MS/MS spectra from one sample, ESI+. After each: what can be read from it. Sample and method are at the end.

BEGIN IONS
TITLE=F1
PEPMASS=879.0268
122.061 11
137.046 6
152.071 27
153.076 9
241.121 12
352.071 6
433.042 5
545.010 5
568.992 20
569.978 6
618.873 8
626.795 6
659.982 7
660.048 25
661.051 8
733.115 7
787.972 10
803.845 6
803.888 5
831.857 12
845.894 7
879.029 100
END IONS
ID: By mass alone: 152.071 C8H10NO2+, 137.046 C5H5N4O+. No formula scored well. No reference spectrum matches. tR 139 s.

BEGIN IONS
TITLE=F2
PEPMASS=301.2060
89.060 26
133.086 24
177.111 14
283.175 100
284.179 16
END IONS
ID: By mass alone: 89.060 C4H9O2+. Commonly read as 89.060 (polyethylene glycol unit), though other structures fit. No formula scored well. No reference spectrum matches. tR 143 s.

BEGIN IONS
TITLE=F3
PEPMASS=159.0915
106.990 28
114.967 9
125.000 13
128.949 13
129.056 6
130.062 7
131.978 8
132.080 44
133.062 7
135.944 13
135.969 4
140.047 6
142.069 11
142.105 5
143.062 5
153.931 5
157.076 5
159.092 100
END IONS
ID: Likely formula C10H10N2 ([M+H]+, ion C10H11N2+). tR 125 s.

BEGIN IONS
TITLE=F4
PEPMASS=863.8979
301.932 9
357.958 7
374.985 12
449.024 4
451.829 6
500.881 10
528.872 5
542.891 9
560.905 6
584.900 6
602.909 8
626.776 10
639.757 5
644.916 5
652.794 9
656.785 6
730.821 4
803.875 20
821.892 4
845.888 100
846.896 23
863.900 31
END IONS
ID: Neutral losses: H2O to 845.888, C2H4O2 to 803.875. No formula scored well. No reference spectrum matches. tR 139 s.

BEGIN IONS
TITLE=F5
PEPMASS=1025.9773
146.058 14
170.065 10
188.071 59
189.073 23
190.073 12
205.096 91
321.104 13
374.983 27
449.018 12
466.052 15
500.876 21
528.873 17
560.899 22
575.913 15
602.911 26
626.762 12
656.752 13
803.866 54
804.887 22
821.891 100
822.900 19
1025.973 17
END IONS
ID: Neutral losses: C8H13NO5 to 822.900. No formula scored well. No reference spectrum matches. tR 126 s.

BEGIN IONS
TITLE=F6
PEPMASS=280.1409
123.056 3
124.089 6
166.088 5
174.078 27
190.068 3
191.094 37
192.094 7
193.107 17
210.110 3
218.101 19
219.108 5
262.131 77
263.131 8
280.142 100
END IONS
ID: Neutral losses: H2O to 262.131. No formula scored well. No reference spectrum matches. tR 126 s.

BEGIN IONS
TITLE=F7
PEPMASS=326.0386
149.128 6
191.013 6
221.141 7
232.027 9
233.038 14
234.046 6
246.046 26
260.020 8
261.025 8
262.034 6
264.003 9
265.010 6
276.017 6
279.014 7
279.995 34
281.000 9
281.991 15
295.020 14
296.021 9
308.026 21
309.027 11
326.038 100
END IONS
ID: Likely formula C11H11N5O3S2 ([M+H]+, ion C11H12N5O3S2+). tR 140 s.

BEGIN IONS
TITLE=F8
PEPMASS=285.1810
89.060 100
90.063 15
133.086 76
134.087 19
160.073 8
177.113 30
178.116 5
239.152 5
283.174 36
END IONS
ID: Ion formula probably C14H25N2O4+. Another ion of the same compound would help confirm this. tR 144 s.

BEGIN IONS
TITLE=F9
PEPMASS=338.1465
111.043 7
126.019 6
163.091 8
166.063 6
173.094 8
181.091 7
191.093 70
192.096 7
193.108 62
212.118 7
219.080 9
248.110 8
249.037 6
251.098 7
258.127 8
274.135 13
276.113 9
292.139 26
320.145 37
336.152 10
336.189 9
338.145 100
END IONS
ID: Ion formula probably C14H20N5O5+. A better scan would help confirm this. tR 138 s.

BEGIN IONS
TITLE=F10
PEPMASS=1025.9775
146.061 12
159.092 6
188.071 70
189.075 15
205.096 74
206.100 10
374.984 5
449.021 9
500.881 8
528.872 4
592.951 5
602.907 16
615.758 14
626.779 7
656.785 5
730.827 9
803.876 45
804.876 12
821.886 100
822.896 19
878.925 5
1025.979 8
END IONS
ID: Neutral losses: C8H13NO5 to 822.896. By mass alone: 159.092 C10H11N2+. No formula scored well. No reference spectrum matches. tR 124 s.

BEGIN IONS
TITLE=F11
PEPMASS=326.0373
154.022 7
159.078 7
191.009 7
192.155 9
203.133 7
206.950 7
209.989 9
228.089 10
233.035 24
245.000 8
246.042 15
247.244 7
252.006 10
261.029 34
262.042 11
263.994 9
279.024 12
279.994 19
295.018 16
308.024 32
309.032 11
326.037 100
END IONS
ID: Ion formula probably C11H12N5O3S2+. A better scan would help confirm this. tR 141 s.

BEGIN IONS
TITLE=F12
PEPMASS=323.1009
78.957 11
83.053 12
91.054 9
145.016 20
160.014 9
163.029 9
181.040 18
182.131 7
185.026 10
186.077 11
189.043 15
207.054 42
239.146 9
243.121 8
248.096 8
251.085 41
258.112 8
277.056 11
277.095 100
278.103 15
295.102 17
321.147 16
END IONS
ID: Ion formula probably C16H16N2NaO4+. tR 131 s.
Fragment ions: m/z 278.103 C15H15N2NaO2+• | m/z 277.095 C15H14N2NaO2+ (loss of CH2O2) | m/z 258.112 C15H16NO3+ (loss of CNNaO) | m/z 207.054 C11H8N2NaO+ | m/z 189.043 C11H6N2Na+ | m/z 186.077 C8H12NO4+ | m/z 91.054 C7H7+

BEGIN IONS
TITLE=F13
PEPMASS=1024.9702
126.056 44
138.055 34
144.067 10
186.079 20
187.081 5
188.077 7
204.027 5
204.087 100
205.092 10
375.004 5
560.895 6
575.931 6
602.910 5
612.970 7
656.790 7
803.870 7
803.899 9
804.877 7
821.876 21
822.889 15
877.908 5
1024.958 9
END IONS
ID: By mass alone: 138.055 C7H8NO2+, 126.056 C6H8NO2+. No formula scored well. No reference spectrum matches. tR 119 s.

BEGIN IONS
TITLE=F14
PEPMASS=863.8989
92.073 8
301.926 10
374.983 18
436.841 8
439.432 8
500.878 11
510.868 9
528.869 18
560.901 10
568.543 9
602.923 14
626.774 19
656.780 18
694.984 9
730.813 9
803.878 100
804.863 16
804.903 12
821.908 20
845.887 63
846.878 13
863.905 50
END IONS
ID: Neutral losses: H2O to 845.887, C2H4O2 to 803.878. No formula scored well. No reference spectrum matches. tR 133 s.

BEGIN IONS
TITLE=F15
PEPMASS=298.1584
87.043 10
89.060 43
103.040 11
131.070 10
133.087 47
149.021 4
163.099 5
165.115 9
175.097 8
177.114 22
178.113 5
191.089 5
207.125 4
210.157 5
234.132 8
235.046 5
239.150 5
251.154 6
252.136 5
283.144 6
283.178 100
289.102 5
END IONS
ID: By mass alone: 89.060 C4H9O2+. Commonly read as 89.060 (polyethylene glycol unit), though other structures fit. No formula scored well. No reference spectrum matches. tR 147 s.

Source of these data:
Organism or sample type: Homo sapiens
Acquired on: maXis impact HD
Preparation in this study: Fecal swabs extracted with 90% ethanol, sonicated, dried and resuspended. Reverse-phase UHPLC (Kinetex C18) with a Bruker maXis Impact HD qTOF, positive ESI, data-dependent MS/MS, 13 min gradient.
Material: stool (fecal swab)
Extract: 90% ethanol-water
Method: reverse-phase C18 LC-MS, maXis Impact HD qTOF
Study: American Gut Phase 1 - Metabolomics
